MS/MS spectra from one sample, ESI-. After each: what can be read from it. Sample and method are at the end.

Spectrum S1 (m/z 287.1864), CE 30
strong (>30%): 59.0138 [C2H3O2-]
medium (5-30%): 203.9741 227.9738
weak (<5%): 83.0219 87.0091 [C3H3O3-] 203.9527
ID: Best ion formula, uncertain: C15H27O5-. Another ion of the same compound would help confirm this. The spectrum may be mixed. RT = 703 s

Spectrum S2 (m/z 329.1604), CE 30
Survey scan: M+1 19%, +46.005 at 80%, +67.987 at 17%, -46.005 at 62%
strong (>30%): 59.0139 [C2H3O2-] 87.0091 [C3H3O3-] 329.1600 [precursor]
medium (5-30%): 143.0721 [C7H11O3-] 232.2605
ID: Best ion formula, uncertain: C16H25O7-. A better scan would help confirm this. RT = 702 s

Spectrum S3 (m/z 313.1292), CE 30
strong (>30%): 59.0139 [C2H3O2-] 91.0218
medium (5-30%): 87.0089 [C3H3O3-] 296.2425
ID: Best ion formula, uncertain: C15H21O7-. A better scan would help confirm this. The spectrum may be mixed. RT = 703 s

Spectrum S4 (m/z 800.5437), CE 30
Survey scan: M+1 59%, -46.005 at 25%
strong (>30%): 267.2332 [C17H31O2-] 279.2325 [C18H31O2-] 281.2476 [C18H33O2-]
medium (5-30%): 283.2652 295.2656 345.2851 522.4261 528.4595 539.7706 800.5374 [precursor]
ID: Best ion formula, uncertain: C43H79NO10P-. RT = 703 s

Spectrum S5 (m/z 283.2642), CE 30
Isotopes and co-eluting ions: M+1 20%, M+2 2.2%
strong (>30%): 283.2642 [precursor]
weak (<5%): 59.0136 [C2H3O2-] 73.9406 83.0503 [C5H7O-] 97.0656 [C6H9O-] 99.0454 [C5H7O2-] 185.1848 215.0490 257.2005
ID: Best ion formula, uncertain: C18H35O2-. May be an in-source fragment. RT = 704 s

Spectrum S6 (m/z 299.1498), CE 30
strong (>30%): 59.0139 [C2H3O2-] 87.0088 [C3H3O3-] 299.1498 [precursor]
ID: Best ion formula, uncertain: C15H23O6-. The spectrum may be mixed. RT = 704 s

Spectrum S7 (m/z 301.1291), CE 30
strong (>30%): 59.0138 [C2H3O2-] 87.0090 [C3H3O3-] 301.1286 [precursor]
medium (5-30%): 57.0342 [C3H5O-] 129.0564 [C6H9O3-]
ID: Best ion formula, uncertain: C14H21O7-. The spectrum may be mixed. RT = 704 s

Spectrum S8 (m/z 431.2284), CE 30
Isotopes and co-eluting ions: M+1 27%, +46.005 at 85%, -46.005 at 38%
strong (>30%): 59.0140 [C2H3O2-] 87.0086 [C3H3O3-] 387.7762
medium (5-30%): 106.9900 217.0186
ID: Ion formula C21H35O9-; adduct and structure open. A better scan would help confirm this. RT = 702 s

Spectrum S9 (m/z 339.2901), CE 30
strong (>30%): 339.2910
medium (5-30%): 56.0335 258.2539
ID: Best ion formula, uncertain: C21H39O3-. A better scan would help confirm this. The spectrum may be mixed. RT = 704 s

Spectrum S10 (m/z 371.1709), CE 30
strong (>30%): 59.0139 [C2H3O2-] 87.0088 [C3H3O3-] 285.3218
medium (5-30%): 118.8378
ID: Best ion formula, uncertain: C18H27O8-. The spectrum may be mixed. RT = 704 s

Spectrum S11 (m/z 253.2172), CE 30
strong (>30%): 209.1548 [C13H21O2-] 253.2167 [precursor]
medium (5-30%): 250.1306
ID: Ion C16H29O2-, likely [M-H]- of C16H30O2; structure open. A better scan would help confirm this. The spectrum may be mixed. RT = 704 s

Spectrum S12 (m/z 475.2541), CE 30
strong (>30%): 59.0138 [C2H3O2-] 68.0953 87.0089 [C3H3O3-] 113.0611 [C6H9O2-] 244.9752
medium (5-30%): 308.9782
ID: Ion formula C23H39O10-; adduct and structure open. A better scan would help confirm this. The spectrum may be mixed. RT = 703 s

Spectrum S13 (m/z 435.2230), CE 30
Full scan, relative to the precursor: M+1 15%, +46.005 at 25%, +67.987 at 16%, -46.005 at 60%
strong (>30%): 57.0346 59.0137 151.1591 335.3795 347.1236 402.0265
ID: Best ion formula, uncertain: C20H35O10-. A better scan would help confirm this. Some main peaks are unassigned, so the spectrum may be mixed. RT = 703 s

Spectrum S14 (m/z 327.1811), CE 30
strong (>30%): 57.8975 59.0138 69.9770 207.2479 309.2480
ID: Ion formula C17H27O6-; adduct and structure open. A better scan would help confirm this. The spectrum may be mixed. RT = 705 s

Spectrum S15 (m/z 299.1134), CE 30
strong (>30%): 59.0139 [C2H3O2-] 65.9531 73.0295 [C3H5O2-] 86.0433 87.0086 [C3H3O3-] 142.9596
ID: Ion formula C14H19O7-; adduct and structure open. A better scan would help confirm this. The spectrum may be mixed. RT = 703 s

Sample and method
Source: Caenorhabditis elegans
Acquired on: Thermo Orbitrap ID-X Tribrid
Preparation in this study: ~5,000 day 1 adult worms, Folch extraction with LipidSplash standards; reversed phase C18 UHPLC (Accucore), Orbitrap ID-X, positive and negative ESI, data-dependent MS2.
Material: whole worms (day 1 adults)
Time: day 1 adult
Genotype: wild type
Medium: NGM plates with OP50, 51 mM NaCl
Method: negative mode lipidomics, C18
Project: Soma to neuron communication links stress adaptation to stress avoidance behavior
